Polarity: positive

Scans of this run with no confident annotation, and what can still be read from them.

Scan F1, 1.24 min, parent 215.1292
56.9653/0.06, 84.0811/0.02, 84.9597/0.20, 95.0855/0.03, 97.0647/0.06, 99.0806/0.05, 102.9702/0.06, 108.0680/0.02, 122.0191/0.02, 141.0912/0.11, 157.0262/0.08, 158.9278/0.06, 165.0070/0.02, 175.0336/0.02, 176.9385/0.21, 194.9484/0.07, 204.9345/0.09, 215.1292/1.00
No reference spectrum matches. Formula: undetermined. Fragments with one fitting formula: 141.0912 C8H13O2+, 99.0806 C6H11O+, 97.0647 C6H9O+, 95.0855 C7H11+.

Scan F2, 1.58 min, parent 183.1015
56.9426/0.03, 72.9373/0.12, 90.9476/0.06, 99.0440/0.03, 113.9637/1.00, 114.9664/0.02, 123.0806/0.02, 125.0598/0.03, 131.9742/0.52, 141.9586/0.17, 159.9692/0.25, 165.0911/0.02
Reads as inorganic or metal-containing ion. Confidence 0.80.

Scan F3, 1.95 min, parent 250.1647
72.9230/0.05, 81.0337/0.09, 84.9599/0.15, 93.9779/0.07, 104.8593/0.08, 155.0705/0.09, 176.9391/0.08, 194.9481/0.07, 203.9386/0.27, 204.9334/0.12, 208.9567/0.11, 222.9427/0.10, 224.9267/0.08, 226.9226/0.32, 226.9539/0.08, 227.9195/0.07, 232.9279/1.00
Best ion formula, uncertain: C11H24NO5+. Another ion of the same compound would help confirm this. Much of the strong signal is not assigned to this ion.

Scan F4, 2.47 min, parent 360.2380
81.0701/0.07 <C6H9+>, 84.0806/0.05 <C5H10N+>, 86.0966/0.07 <C5H12N+>, 106.0863/0.09 <C4H12NO2+>, 123.1167/0.22 <C9H15+>, 146.1175/1.00 <C7H16NO2+>, 163.0745/0.06 <C10H11O2+ (C8H23NO4 lost)>, 217.8177/0.05, 223.0097/0.04, 266.9145/0.05, 341.3591/0.05, 360.2390/0.51 <C18H34NO6+ precursor>
Best ion formula, uncertain: C18H34NO6+. Another ion of the same compound would help confirm this. Confidence 0.62.

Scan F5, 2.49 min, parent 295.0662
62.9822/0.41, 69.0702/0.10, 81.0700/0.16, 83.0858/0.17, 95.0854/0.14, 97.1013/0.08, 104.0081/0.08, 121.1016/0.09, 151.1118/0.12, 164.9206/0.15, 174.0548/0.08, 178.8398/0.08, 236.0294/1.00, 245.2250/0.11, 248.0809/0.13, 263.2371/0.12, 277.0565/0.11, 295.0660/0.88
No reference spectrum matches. Formula: undetermined. Mass differences fit H2O to 277.0565. Fragments with one fitting formula: 83.0858 C6H11+, 81.0700 C6H9+, 69.0702 C5H9+.

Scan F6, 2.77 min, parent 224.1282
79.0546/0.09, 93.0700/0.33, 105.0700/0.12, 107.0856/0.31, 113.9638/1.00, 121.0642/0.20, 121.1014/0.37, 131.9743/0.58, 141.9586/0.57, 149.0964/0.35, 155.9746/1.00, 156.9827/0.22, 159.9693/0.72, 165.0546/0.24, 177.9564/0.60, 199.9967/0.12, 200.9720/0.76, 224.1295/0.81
Best ion formula, uncertain: C12H18NO3+. The call may need more than this one scan. Much of the strong signal is not assigned to this ion.

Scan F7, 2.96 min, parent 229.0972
52.9798/0.24, 57.0704/0.18, 131.8468/0.23, 151.1111/0.22, 159.0917/1.00 <C10H11N2+ (C3H2O2 lost)>, 163.9404/0.42, 170.0616/0.30, 187.0857/0.41 <C11H11N2O+ (C2H2O lost)>, 201.1028/0.47 <C12H13N2O+ (CO lost)>
[M+H-H2O]+ of C13H14N2O3; best candidate, uncertain: N-Acetyltryptophan, CC(=O)NC(Cc1c[nH]c2ccccc12)C(=O)O. Likely class: Carboxylic acids and derivatives. Confidence 0.63.
Candidates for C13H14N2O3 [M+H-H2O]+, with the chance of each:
63% N-Acetyltryptophan, CC(=O)NC(Cc1c[nH]c2ccccc12)C(=O)O
37% something else

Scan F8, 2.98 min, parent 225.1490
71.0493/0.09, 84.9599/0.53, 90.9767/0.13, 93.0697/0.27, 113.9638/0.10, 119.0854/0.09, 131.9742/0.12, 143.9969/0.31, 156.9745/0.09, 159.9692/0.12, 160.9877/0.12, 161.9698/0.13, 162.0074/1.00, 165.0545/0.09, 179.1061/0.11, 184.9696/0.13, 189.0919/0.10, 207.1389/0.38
Ion formula C13H21O3+; adduct and structure open. A better scan would help confirm this. Much of the strong signal is not assigned to this ion.
